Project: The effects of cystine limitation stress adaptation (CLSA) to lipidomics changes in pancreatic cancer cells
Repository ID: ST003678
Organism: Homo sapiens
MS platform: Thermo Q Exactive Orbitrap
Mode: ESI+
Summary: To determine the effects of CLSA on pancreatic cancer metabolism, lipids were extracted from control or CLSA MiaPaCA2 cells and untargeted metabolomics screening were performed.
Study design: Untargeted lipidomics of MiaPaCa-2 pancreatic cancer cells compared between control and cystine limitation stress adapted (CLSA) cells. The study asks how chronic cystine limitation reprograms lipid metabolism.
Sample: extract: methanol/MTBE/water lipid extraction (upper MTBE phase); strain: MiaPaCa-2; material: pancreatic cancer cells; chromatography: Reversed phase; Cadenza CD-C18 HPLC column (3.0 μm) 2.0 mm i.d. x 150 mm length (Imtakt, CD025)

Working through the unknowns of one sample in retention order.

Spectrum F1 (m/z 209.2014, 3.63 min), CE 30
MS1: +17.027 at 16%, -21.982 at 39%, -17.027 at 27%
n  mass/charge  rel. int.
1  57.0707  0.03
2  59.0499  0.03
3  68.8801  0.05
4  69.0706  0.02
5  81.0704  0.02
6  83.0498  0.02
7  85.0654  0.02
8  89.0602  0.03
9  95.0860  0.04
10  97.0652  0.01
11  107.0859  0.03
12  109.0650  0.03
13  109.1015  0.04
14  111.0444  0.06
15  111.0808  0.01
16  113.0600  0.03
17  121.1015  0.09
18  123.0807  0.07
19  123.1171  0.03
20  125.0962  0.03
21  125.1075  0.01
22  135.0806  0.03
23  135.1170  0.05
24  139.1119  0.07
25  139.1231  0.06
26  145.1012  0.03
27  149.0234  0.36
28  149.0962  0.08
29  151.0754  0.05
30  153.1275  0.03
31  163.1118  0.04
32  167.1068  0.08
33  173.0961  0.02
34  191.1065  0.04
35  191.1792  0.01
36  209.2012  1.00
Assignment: Tentative composition C13H25N2+. This spectrum alone may not be enough to confirm it.

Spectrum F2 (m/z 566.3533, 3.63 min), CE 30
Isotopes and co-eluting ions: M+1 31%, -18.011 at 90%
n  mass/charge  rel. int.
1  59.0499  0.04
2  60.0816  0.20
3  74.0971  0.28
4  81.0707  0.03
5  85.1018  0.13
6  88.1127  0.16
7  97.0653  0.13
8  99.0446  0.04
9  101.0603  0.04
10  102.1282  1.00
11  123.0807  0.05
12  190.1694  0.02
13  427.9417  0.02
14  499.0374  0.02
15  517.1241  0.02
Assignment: Candidate ion formulas, none certain: C27H52NO11+ (score 0.86, explains 73%). Under C27H52NO11+: fragments: 123.0807 C8H11O+, 101.0603 C5H9O2+, 99.0446 C5H7O2+, 97.0653 C6H9O+, 85.1018 C6H13+.

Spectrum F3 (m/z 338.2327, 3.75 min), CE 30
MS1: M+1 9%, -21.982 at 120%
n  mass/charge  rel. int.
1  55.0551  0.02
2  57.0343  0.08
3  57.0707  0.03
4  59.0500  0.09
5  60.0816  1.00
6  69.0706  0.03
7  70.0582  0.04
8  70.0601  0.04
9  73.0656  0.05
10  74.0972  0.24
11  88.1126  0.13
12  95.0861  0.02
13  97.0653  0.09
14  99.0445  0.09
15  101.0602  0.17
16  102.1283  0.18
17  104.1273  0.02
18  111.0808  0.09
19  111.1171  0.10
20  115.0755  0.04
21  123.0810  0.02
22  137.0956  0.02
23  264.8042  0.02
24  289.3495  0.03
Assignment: Tentative composition C19H32NO4+. Estimated probability 0.73.
Annotated peaks: 57.0343 = C3H5O+; 59.0500 = C3H7O+; 60.0816 = C3H10N+; 73.0656 = C4H9O+; 74.0972 = C4H12N+; 88.1126 = C5H14N+; 97.0653 = C6H9O+; 99.0445 = C5H7O2+; 101.0602 = C5H9O2+; 102.1283 = C6H16N+; 111.0808 = C7H11O+; 111.1171 = C8H15+

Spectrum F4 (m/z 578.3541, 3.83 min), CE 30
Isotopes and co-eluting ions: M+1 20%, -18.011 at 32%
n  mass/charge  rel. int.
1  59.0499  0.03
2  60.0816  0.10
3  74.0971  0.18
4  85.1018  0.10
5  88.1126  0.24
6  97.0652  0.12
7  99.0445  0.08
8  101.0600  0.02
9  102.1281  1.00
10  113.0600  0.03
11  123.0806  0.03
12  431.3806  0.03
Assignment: Candidate ion formulas, none certain: C28H52NO11+ (score 0.72, explains 83%). Under C28H52NO11+: assigned ions: 99.0445 C5H7O2+, 97.0652 C6H9O+, 85.1018 C6H13+.

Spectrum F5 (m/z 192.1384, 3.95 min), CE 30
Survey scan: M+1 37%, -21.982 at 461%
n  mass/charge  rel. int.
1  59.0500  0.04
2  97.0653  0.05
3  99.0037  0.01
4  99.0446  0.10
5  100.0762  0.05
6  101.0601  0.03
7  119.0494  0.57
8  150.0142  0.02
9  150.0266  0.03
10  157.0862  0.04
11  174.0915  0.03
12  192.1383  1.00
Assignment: By mass alone: 100.0762 C5H10NO+, 97.0653 C6H9O+.

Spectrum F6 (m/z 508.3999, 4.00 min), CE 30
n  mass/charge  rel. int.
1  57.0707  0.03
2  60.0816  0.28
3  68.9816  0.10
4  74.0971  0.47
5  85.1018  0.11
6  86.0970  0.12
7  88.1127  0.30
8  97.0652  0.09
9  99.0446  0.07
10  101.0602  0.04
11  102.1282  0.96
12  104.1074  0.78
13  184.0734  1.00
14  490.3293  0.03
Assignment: By mass alone: 104.1074 C5H14NO+, 102.1282 C6H16N+, 99.0446 C5H7O2+, 97.0652 C6H9O+, 88.1127 C5H14N+, 86.0970 C5H12N+, 85.1018 C6H13+, 74.0971 C4H12N+. Commonly read as 104.1074 (choline), though other structures fit. The spectrum may be mixed.

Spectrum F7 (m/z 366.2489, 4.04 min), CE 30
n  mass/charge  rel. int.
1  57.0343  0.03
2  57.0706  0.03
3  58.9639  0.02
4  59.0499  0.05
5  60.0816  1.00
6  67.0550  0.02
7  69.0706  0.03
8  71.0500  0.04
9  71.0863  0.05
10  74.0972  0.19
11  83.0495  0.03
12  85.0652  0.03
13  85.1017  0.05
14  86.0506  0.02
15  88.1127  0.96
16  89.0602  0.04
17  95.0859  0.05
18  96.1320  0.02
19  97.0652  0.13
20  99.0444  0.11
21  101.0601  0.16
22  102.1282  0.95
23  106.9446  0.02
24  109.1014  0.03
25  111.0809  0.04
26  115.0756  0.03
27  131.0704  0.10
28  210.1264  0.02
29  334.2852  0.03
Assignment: Tentative composition C17H36NO7+. Estimated probability 0.79. The spectrum may be mixed.
Annotated peaks: 59.0499 = C3H7O+; 71.0500 = C4H7O+; 71.0863 = C5H11+; 85.1017 = C6H13+; 95.0859 = C7H11+; 97.0652 = C6H9O+; 99.0444 = C5H7O2+; 101.0601 = C5H9O2+; 131.0704 = C6H11O3+

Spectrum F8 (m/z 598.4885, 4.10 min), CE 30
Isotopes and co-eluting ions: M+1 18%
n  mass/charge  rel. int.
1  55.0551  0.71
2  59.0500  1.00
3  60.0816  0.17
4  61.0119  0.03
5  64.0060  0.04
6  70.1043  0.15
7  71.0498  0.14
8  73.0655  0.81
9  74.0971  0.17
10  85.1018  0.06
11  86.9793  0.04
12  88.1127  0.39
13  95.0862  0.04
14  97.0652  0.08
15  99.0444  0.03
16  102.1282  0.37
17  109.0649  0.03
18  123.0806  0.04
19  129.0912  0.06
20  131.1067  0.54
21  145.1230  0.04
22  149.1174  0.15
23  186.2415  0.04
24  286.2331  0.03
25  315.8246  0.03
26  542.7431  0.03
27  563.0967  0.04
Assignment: By mass alone: 149.1174 C7H17O3+, 131.1067 C7H15O2+, 129.0912 C7H13O2+, 102.1282 C6H16N+, 97.0652 C6H9O+, 88.1127 C5H14N+, 85.1018 C6H13+, 74.0971 C4H12N+, 73.0655 C4H9O+, 71.0498 C4H7O+, 60.0816 C3H10N+.
